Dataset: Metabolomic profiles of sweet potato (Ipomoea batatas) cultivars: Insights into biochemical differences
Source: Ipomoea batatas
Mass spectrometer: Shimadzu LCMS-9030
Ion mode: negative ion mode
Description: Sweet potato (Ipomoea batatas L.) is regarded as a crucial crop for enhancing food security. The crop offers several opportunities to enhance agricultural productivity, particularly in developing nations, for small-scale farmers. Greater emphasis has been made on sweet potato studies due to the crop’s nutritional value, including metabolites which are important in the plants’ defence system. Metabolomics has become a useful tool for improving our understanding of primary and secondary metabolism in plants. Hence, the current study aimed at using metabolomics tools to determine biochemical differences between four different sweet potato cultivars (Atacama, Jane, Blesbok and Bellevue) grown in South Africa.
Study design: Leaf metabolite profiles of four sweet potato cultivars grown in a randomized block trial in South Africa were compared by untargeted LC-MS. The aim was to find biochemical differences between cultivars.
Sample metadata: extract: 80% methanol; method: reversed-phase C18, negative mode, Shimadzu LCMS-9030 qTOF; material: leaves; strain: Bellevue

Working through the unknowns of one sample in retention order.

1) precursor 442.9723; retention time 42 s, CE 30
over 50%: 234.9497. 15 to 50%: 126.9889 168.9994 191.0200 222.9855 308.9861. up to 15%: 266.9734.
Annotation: Likely inorganic or metal-containing ion.

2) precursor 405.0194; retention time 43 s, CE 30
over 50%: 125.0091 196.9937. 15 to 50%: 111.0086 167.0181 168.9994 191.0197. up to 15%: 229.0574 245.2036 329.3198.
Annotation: Small ions: 111.0086 C5H3O3-. Tentative formulas, best first: C12H13N4O8S2- 0.54. Top candidate: [M-H]- of C12H14N4O8S2.

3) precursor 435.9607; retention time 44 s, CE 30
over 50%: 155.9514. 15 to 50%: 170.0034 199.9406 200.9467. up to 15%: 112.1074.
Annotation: Likely inorganic or metal-containing ion.

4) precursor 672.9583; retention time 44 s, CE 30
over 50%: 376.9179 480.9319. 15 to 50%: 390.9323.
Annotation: Likely inorganic or metal-containing ion.

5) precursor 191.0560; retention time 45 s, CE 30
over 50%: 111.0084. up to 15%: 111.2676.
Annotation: [M-H]- of C7H12O6; best candidate, uncertain: Quinic acid, O=C(O)C1(O)CC(O)C(O)C(O)C1. This scan alone may not settle the call. The spectrum may be mixed.
Chance of each structure for C7H12O6 [M-H]-: Quinic acid, O=C(O)C1(O)CC(O)C(O)C(O)C1 0.59; 2,3,4,5-tetrahydroxycyclohexane-1-carboxylic acid, O=C(O)C1CC(O)C(O)C(O)C1O 0.05; bicyclo[4.1.0]heptane-1,2,3,4,5,7-hexol, OC1C(O)C(O)C2(O)C(O)C2C1O 0.03; 1,2,3,4-tetrahydroxycyclohexane-1-carboxylic acid, O=C(O)C1(O)CCC(O)C(O)C1O 0.03; not listed 0.30
Fragment ions: 111.0084 C5H3O3- (C2H8O3 lost)

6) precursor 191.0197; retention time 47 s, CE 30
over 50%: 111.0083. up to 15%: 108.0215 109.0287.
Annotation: Tentatively Citric acid, O=C(O)CC(O)(CC(=O)O)C(=O)O or a related isomer (C6H8O7, [M-H]-).
Chance of each structure for C6H8O7 [M-H]-: Citric acid, O=C(O)CC(O)(CC(=O)O)C(=O)O 0.48; Glucaro-1,4-lactone, O=C1OC(C(O)C(=O)O)C(O)C1O 0.07; Isocitric acid, O=C(O)CC(C(=O)O)C(O)C(=O)O 0.03; not listed 0.42
Fragment ions: 111.0083 C5H3O3- (CH4O4 lost)

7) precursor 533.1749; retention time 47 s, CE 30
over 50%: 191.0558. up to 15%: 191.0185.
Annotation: Ion formula probably C19H33O17-.
Fragment ions: 191.0185 C6H7O7-; 191.0558 C7H11O6-

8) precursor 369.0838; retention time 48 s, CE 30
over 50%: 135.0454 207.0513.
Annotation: Likely formula C16H18O10 ([M-H]-, ion C16H17O10-).
Chance of each structure for C16H18O10 [M-H]-: O=C(C=Cc1ccc(O)c(O)c1)OC1CC(O)(C(=O)O)C(O)C(O)C1O 0.21; O=C(C=Cc1ccc(O)c(O)c1)OC1C(O)C(O)CC(O)(C(=O)O)C1O (in silico) 0.09; not listed 0.70
Fragment ions: 135.0454 C8H7O2-; 207.0513 C7H11O7- (C9H6O3 lost)

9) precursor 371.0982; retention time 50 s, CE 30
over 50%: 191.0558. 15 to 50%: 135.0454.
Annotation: Likely formula C16H20O10 ([M-H]-, ion C16H19O10-). Likely class: Organooxygen compounds.
Chance of each structure for C16H20O10 [M-H]-: O=C(CC(O)c1ccc(O)c(O)c1)OC1CC(O)(C(=O)O)CC(O)C1O 0.25; O=C(O)C(Cc1ccc(O)c(O)c1)OC1CC(O)(C(=O)O)CC(O)C1O 0.03; not listed 0.72
Fragment ions: 135.0454 C8H7O2-; 191.0558 C7H11O6- (C9H8O4 lost)

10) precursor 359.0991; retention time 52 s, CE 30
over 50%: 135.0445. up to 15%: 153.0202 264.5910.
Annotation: Ion formula probably C15H19O10-.
Fragment ions: 135.0445 C8H7O2-

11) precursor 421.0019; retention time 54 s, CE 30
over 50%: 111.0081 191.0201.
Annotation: Ion formula probably C15H14ClO10S-. This ion alone may not settle the call.
Fragment ions: 111.0081 C5H3O3-; 191.0201 C6H7O7-

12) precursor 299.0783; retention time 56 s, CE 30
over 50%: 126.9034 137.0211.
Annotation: Ion formula probably C13H15O8-. This ion alone may not settle the call. Much of the strong signal is not assigned to this ion.

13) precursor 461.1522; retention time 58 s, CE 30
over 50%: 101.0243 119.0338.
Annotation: Composition C16H29O15-; not identified further. This scan alone may not settle the call.
Fragment ions: 101.0243 C4H5O3-

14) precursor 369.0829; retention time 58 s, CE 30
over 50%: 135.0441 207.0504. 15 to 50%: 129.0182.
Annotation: Likely formula C16H18O10 ([M-H]-, ion C16H17O10-). This scan alone may not settle the call.
Chance of each structure for C16H18O10 [M-H]-: O=C(C=Cc1ccc(O)c(O)c1)OC1CC(O)(C(=O)O)C(O)C(O)C1O 0.20; O=C(C=Cc1ccc(O)c(O)c1)OC1C(O)C(O)CC(O)(C(=O)O)C1O (in silico) 0.06; not listed 0.74
Fragment ions: 129.0182 C5H5O4-; 135.0441 C8H7O2-; 207.0504 C7H11O7- (C9H6O3 lost)

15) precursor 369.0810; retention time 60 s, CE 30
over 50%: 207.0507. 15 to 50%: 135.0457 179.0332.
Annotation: Composition C14H18NaO10-; not identified further. This ion alone may not settle the call.
Fragment ions: 135.0457 C8H7O2-; 179.0332 C7H8NaO4- (C7H10O6 lost); 207.0507 C7H11O7- (C7H7NaO3 lost)
